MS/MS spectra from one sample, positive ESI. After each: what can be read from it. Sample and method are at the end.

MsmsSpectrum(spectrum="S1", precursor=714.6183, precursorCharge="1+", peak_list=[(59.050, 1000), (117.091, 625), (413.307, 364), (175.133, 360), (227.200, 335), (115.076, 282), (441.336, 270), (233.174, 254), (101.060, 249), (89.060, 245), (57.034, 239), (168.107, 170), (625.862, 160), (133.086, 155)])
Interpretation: Ion formula probably C47H81NNaO2+. Another ion of the same compound would help confirm this. It comes off at 187 s. Collision energy 20.
Peak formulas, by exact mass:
  m/z 227.200 C14H27O2+
  m/z 117.091 C6H13O2+
  m/z 115.076 C6H11O2+
  m/z 101.060 C5H9O2+
  m/z 59.050 C3H7O+
  m/z 57.034 C3H5O+

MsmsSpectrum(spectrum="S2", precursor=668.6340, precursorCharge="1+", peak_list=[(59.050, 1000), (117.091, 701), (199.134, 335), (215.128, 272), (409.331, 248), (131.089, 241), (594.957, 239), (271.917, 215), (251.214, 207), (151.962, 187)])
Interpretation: Ion formula probably C45H82NO2+. It comes off at 190 s. Collision energy 20.
Peak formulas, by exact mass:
  m/z 117.091 C6H13O2+
  m/z 59.050 C3H7O+

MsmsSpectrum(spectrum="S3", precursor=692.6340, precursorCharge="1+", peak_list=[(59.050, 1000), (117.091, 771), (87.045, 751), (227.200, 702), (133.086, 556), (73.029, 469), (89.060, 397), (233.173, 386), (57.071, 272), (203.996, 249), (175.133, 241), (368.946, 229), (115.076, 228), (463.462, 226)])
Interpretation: Ion formula probably C47H82NO2+. It comes off at 186 s. Collision energy 20.
Peak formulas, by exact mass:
  m/z 227.200 C14H27O2+
  m/z 117.091 C6H13O2+
  m/z 115.076 C6H11O2+
  m/z 87.045 C4H7O2+
  m/z 73.029 C3H5O2+
  m/z 59.050 C3H7O+
  m/z 57.071 C4H9+
Candidates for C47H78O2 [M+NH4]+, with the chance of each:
  CCCCCC=CCC=CCC=CCCCCC(=O)OC1CCC2(C)C(=CCC3C2CCC2(C)C(C(C)CCC(CC)C(C)C)CCC32)C1 (0.06)
  CCCCCC=CCC=CCC=CCC=CCCCC(=O)OC1CCC2(C)C(CCC3C2CCC2(C)C(C(C)CCCC(C)C)CCC32)C1 (0.05)
  other (0.89)

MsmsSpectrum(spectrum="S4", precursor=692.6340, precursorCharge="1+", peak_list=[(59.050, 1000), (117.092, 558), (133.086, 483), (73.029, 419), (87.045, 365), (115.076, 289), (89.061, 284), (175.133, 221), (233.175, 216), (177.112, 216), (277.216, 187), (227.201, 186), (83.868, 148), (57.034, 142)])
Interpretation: Ion formula probably C47H82NO2+. It comes off at 198 s. Collision energy 20.
Peak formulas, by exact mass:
  m/z 277.216 C18H29O2+
  m/z 227.201 C14H27O2+
  m/z 117.092 C6H13O2+
  m/z 115.076 C6H11O2+
  m/z 87.045 C4H7O2+
  m/z 73.029 C3H5O2+
  m/z 59.050 C3H7O+
  m/z 57.034 C3H5O+
Candidates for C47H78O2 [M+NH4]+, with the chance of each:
  CCCCCC=CCC=CCC=CCCCCC(=O)OC1CCC2(C)C(=CCC3C2CCC2(C)C(C(C)CCC(CC)C(C)C)CCC32)C1 (0.06)
  CCCCCC=CCC=CCC=CCC=CCCCC(=O)OC1CCC2(C)C(CCC3C2CCC2(C)C(C(C)CCCC(C)C)CCC32)C1 (0.05)
  other (0.89)

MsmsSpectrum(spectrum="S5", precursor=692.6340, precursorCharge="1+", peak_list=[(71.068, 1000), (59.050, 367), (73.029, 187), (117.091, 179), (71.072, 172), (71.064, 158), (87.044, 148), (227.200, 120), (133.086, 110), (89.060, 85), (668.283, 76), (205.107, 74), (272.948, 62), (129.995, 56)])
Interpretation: Ion formula probably C47H82NO2+. A better scan would help confirm this. Some main peaks are unassigned, so the spectrum may be mixed. It comes off at 184 s. Collision energy 20.

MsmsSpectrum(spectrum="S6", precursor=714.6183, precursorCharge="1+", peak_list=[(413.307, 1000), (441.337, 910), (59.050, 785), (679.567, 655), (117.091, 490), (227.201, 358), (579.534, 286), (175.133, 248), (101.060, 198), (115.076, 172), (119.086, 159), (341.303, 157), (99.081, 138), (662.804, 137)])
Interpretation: Ion formula probably C47H81NNaO2+. Another ion of the same compound would help confirm this. It comes off at 182 s. Collision energy 20.
Peak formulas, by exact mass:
  m/z 227.201 C14H27O2+
  m/z 119.086 C9H11+
  m/z 117.091 C6H13O2+
  m/z 115.076 C6H11O2+
  m/z 101.060 C5H9O2+
  m/z 99.081 C6H11O+
  m/z 59.050 C3H7O+

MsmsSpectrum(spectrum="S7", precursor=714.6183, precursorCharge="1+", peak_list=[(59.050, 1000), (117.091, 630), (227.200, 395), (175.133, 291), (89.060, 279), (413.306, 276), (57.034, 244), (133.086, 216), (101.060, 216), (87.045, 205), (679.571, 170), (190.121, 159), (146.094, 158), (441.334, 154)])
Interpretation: Ion formula probably C47H81NNaO2+. Another ion of the same compound would help confirm this. It comes off at 189 s. Collision energy 20.
Peak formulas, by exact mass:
  m/z 227.200 C14H27O2+
  m/z 190.121 C10H17NNaO+
  m/z 146.094 C8H13NNa+
  m/z 117.091 C6H13O2+
  m/z 101.060 C5H9O2+
  m/z 87.045 C4H7O2+
  m/z 59.050 C3H7O+
  m/z 57.034 C3H5O+

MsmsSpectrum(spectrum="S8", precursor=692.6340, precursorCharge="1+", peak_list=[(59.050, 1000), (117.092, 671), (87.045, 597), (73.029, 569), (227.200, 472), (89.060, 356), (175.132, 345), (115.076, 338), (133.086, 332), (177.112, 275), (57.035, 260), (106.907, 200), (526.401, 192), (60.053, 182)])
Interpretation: Ion formula probably C47H82NO2+. It comes off at 190 s. Collision energy 20.
Peak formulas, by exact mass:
  m/z 227.200 C14H27O2+
  m/z 117.092 C6H13O2+
  m/z 115.076 C6H11O2+
  m/z 87.045 C4H7O2+
  m/z 73.029 C3H5O2+
  m/z 59.050 C3H7O+
  m/z 57.035 C3H5O+
Candidates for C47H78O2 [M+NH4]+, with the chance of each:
  CCCCCC=CCC=CCC=CCCCCC(=O)OC1CCC2(C)C(=CCC3C2CCC2(C)C(C(C)CCC(CC)C(C)C)CCC32)C1 (0.06)
  CCCCCC=CCC=CCC=CCC=CCCCC(=O)OC1CCC2(C)C(CCC3C2CCC2(C)C(C(C)CCCC(C)C)CCC32)C1 (0.05)
  other (0.89)

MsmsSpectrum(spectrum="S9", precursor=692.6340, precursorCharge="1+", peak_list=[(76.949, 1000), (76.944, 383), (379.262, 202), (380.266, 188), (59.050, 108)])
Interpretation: Ion formula probably C47H82NO2+. It comes off at 171 s. Collision energy 20.

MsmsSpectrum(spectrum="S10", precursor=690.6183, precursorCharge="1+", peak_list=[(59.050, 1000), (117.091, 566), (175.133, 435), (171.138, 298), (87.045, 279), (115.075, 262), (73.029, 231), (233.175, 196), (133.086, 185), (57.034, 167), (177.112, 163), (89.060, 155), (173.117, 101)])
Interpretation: Ion formula probably C47H80NO2+. It comes off at 183 s. Collision energy 20.
Peak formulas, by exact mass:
  m/z 171.138 C10H19O2+
  m/z 117.091 C6H13O2+
  m/z 115.075 C6H11O2+
  m/z 87.045 C4H7O2+
  m/z 73.029 C3H5O2+
  m/z 59.050 C3H7O+
  m/z 57.034 C3H5O+
Candidates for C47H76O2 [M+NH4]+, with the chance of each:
  CCC=CCC=CCC=CCC=CCCCCCC(=O)OC1CCC2(C)C(=CCC3C2CCC2(C)C(C(C)CCC(C)C(C)C)CCC32)C1 (0.19)
  SE 29:1/18:4, CCC=CCC=CCC=CCC=CCCCCC(=O)OC1CCC2(C)C(=CCC3C2CCC2(C)C(C(C)CCC(CC)C(C)C)CCC32)C1 (0.08)
  other (0.73)

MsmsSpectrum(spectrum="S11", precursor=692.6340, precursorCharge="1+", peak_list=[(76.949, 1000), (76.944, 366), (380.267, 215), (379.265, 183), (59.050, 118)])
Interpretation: Ion formula probably C47H82NO2+. It comes off at 175 s. Collision energy 20.

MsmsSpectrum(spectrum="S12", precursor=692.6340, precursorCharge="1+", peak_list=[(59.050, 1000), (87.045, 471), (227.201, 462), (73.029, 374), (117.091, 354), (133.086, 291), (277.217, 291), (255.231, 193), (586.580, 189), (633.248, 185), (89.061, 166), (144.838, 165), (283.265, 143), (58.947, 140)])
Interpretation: Ion formula probably C47H82NO2+. It comes off at 188 s. Collision energy 20.
Peak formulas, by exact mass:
  m/z 283.265 C18H35O2+
  m/z 277.217 C18H29O2+
  m/z 255.231 C16H31O2+
  m/z 227.201 C14H27O2+
  m/z 117.091 C6H13O2+
  m/z 87.045 C4H7O2+
  m/z 73.029 C3H5O2+
  m/z 59.050 C3H7O+
Candidates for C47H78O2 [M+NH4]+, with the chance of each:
  CCCCCC=CCC=CCC=CCC=CCCCC(=O)OC1CCC2(C)C(CCC3C2CCC2(C)C(C(C)CCCC(C)C)CCC32)C1 (0.16)
  CCC=CCC=CCC=CCCCCCCCCC(=O)OC1CCC2(C)C(=CCC3C2CCC2(C)C(C(C)CCC(C)C(C)C)CCC32)C1 (0.11)
  CCCCCC=CCC=CCC=CCCCCC(=O)OC1CCC2(C)C(=CCC3C2CCC2(C)C(C(C)CCC(CC)C(C)C)CCC32)C1 (0.10)
  other (0.63)

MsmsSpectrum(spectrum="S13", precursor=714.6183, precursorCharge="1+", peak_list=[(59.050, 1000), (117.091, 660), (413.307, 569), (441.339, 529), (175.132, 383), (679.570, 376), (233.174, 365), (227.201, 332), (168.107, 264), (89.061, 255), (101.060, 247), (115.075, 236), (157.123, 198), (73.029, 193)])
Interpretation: Ion formula probably C47H81NNaO2+. Another ion of the same compound would help confirm this. It comes off at 183 s. Collision energy 20.
Peak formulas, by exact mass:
  m/z 227.201 C14H27O2+
  m/z 157.123 C9H17O2+
  m/z 117.091 C6H13O2+
  m/z 115.075 C6H11O2+
  m/z 101.060 C5H9O2+
  m/z 73.029 C3H5O2+
  m/z 59.050 C3H7O+

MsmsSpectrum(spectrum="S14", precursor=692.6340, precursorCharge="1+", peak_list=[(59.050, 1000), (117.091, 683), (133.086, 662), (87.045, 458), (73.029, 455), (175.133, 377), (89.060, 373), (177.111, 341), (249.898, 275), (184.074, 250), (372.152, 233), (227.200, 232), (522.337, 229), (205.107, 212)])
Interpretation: Ion formula probably C47H82NO2+. It comes off at 196 s. Collision energy 20.
Peak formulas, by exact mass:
  m/z 227.200 C14H27O2+
  m/z 184.074 C12H10NO+
  m/z 117.091 C6H13O2+
  m/z 87.045 C4H7O2+
  m/z 73.029 C3H5O2+
  m/z 59.050 C3H7O+

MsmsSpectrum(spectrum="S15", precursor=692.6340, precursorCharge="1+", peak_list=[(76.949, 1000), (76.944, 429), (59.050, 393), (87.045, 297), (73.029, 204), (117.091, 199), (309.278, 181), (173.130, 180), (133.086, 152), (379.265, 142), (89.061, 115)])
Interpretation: Ion formula probably C47H82NO2+. It comes off at 177 s. Collision energy 20.

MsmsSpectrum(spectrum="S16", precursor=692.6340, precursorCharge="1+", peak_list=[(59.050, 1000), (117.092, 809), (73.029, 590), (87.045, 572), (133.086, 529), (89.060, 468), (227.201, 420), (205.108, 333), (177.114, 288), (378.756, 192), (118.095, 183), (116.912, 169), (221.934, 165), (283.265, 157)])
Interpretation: Ion formula probably C47H82NO2+. A better scan would help confirm this. It comes off at 194 s. Collision energy 20.
Peak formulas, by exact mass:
  m/z 283.265 C18H35O2+
  m/z 227.201 C14H27O2+
  m/z 117.092 C6H13O2+
  m/z 87.045 C4H7O2+
  m/z 73.029 C3H5O2+
  m/z 59.050 C3H7O+

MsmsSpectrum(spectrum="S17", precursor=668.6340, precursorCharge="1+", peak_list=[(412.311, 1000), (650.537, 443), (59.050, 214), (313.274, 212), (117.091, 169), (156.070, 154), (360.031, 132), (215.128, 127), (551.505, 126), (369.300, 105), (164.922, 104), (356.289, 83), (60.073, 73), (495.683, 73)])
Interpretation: Ion formula probably C45H82NO2+. Some main peaks are unassigned, so the spectrum may be mixed. It comes off at 174 s. Collision energy 20.

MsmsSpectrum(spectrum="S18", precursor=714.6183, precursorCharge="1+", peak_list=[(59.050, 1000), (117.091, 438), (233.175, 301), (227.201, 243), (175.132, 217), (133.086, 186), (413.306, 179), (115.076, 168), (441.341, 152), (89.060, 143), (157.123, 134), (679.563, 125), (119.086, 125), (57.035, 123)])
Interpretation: Ion formula probably C47H81NNaO2+. Another ion of the same compound would help confirm this. It comes off at 191 s. Collision energy 20.
Peak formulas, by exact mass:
  m/z 227.201 C14H27O2+
  m/z 157.123 C9H17O2+
  m/z 119.086 C9H11+
  m/z 117.091 C6H13O2+
  m/z 115.076 C6H11O2+
  m/z 59.050 C3H7O+
  m/z 57.035 C3H5O+

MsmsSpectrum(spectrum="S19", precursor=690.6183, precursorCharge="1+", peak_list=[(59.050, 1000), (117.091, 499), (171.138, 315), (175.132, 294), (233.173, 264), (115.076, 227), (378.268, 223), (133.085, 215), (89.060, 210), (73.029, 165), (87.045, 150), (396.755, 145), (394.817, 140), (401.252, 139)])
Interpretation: Ion formula probably C47H80NO2+. It comes off at 177 s. Collision energy 20.
Peak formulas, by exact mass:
  m/z 171.138 C10H19O2+
  m/z 117.091 C6H13O2+
  m/z 115.076 C6H11O2+
  m/z 87.045 C4H7O2+
  m/z 73.029 C3H5O2+
  m/z 59.050 C3H7O+
Candidates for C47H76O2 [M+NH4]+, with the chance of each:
  CCC=CCC=CCC=CCC=CCCCCCC(=O)OC1CCC2(C)C(=CCC3C2CCC2(C)C(C(C)CCC(C)C(C)C)CCC32)C1 (0.19)
  SE 29:1/18:4, CCC=CCC=CCC=CCC=CCCCCC(=O)OC1CCC2(C)C(=CCC3C2CCC2(C)C(C(C)CCC(CC)C(C)C)CCC32)C1 (0.08)
  other (0.73)

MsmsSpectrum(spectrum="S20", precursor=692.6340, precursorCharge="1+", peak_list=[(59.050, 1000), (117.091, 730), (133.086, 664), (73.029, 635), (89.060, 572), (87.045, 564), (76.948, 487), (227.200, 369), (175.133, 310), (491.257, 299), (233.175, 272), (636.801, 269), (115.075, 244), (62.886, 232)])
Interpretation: Ion formula probably C47H82NO2+. It comes off at 179 s. Collision energy 20.
Peak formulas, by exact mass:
  m/z 227.200 C14H27O2+
  m/z 117.091 C6H13O2+
  m/z 115.075 C6H11O2+
  m/z 87.045 C4H7O2+
  m/z 73.029 C3H5O2+
  m/z 59.050 C3H7O+

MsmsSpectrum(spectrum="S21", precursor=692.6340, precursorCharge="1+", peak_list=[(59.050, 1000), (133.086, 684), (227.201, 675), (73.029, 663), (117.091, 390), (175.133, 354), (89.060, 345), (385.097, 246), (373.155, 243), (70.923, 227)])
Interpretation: Ion formula probably C47H82NO2+. A better scan would help confirm this. It comes off at 181 s. Collision energy 20.
Peak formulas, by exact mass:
  m/z 227.201 C14H27O2+
  m/z 117.091 C6H13O2+
  m/z 73.029 C3H5O2+
  m/z 59.050 C3H7O+

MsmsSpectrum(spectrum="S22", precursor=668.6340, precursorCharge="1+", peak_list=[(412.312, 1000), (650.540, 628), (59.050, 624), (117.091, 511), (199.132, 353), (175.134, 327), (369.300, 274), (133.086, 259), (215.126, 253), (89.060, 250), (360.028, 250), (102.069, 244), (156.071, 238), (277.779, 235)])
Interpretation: Ion formula probably C45H82NO2+. Some main peaks are unassigned, so the spectrum may be mixed. It comes off at 176 s. Collision energy 20.

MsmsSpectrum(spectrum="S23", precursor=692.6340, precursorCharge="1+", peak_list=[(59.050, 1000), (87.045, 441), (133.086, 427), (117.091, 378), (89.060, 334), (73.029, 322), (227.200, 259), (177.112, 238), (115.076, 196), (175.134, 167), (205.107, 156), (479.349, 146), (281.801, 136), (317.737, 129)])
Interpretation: Ion formula probably C47H82NO2+. It comes off at 192 s. Collision energy 20.
Peak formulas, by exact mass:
  m/z 227.200 C14H27O2+
  m/z 117.091 C6H13O2+
  m/z 115.076 C6H11O2+
  m/z 87.045 C4H7O2+
  m/z 73.029 C3H5O2+
  m/z 59.050 C3H7O+
Candidates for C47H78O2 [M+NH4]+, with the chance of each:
  CCCCCC=CCC=CCC=CCCCCC(=O)OC1CCC2(C)C(=CCC3C2CCC2(C)C(C(C)CCC(CC)C(C)C)CCC32)C1 (0.06)
  CCCCCC=CCC=CCC=CCC=CCCCC(=O)OC1CCC2(C)C(CCC3C2CCC2(C)C(C(C)CCCC(C)C)CCC32)C1 (0.05)
  other (0.89)

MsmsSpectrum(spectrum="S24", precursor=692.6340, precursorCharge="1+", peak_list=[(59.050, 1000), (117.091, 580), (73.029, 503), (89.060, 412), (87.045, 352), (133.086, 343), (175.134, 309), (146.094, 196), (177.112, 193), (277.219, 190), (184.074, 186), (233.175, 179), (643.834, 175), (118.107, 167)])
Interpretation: Ion formula probably C47H82NO2+. It comes off at 200 s. Collision energy 20.
Peak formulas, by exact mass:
  m/z 117.091 C6H13O2+
  m/z 87.045 C4H7O2+
  m/z 73.029 C3H5O2+
  m/z 59.050 C3H7O+
Candidates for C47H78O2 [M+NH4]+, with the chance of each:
  CCCCCC=CCC=CCC=CCCCCC(=O)OC1CCC2(C)C(=CCC3C2CCC2(C)C(C(C)CCC(CC)C(C)C)CCC32)C1 (0.06)
  CCCCCC=CCC=CCC=CCC=CCCCC(=O)OC1CCC2(C)C(CCC3C2CCC2(C)C(C(C)CCCC(C)C)CCC32)C1 (0.05)
  other (0.89)

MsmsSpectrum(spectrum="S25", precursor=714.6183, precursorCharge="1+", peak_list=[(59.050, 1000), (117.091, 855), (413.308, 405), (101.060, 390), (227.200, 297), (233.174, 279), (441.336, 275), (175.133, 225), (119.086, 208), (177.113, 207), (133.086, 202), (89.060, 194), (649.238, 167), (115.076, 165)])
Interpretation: Ion formula probably C47H81NNaO2+. Another ion of the same compound would help confirm this. It comes off at 185 s. Collision energy 20.
Peak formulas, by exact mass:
  m/z 227.200 C14H27O2+
  m/z 119.086 C9H11+
  m/z 117.091 C6H13O2+
  m/z 115.076 C6H11O2+
  m/z 101.060 C5H9O2+
  m/z 59.050 C3H7O+

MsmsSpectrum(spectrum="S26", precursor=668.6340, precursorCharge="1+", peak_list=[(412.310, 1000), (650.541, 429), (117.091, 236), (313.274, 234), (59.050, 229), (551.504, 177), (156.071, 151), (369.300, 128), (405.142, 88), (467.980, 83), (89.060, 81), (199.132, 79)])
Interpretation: Ion formula probably C45H82NO2+. Some main peaks are unassigned, so the spectrum may be mixed. It comes off at 171 s. Collision energy 20.

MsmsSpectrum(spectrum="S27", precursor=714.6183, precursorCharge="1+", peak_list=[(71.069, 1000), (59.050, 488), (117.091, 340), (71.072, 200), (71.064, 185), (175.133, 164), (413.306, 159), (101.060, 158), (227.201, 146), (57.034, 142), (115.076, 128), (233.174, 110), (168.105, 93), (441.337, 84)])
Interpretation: Ion formula probably C47H81NNaO2+. Another ion of the same compound would help confirm this. It comes off at 193 s. Collision energy 20.
Peak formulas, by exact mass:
  m/z 227.201 C14H27O2+
  m/z 117.091 C6H13O2+
  m/z 115.076 C6H11O2+
  m/z 101.060 C5H9O2+
  m/z 59.050 C3H7O+
  m/z 57.034 C3H5O+

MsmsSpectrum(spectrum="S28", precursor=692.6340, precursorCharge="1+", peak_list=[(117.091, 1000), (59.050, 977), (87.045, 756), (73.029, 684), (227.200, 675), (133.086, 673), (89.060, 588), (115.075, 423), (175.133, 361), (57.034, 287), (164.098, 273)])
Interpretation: Ion formula probably C47H82NO2+. It comes off at 183 s. Collision energy 20.
Peak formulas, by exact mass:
  m/z 227.200 C14H27O2+
  m/z 117.091 C6H13O2+
  m/z 115.075 C6H11O2+
  m/z 87.045 C4H7O2+
  m/z 73.029 C3H5O2+
  m/z 59.050 C3H7O+
  m/z 57.034 C3H5O+
Candidates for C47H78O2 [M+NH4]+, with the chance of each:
  CCCCCC=CCC=CCC=CCCCCC(=O)OC1CCC2(C)C(=CCC3C2CCC2(C)C(C(C)CCC(CC)C(C)C)CCC32)C1 (0.06)
  CCCCCC=CCC=CCC=CCC=CCCCC(=O)OC1CCC2(C)C(CCC3C2CCC2(C)C(C(C)CCCC(C)C)CCC32)C1 (0.05)
  other (0.89)

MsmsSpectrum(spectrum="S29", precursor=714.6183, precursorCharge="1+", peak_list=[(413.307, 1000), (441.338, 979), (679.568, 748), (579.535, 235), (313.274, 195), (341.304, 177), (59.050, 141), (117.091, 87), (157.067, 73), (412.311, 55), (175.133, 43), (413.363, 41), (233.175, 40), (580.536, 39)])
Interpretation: Ion formula probably C47H81NNaO2+. Another ion of the same compound would help confirm this. It comes off at 178 s. Collision energy 20.
Peak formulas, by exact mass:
  m/z 117.091 C6H13O2+
  m/z 59.050 C3H7O+

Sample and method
Organism or sample type: Homo sapiens
Mass spectrometer: Thermo Q Exactive Plus Orbitrap
Clinical group: lean
Material: adipose tissue
Run details: depot location: Visceral
Dataset: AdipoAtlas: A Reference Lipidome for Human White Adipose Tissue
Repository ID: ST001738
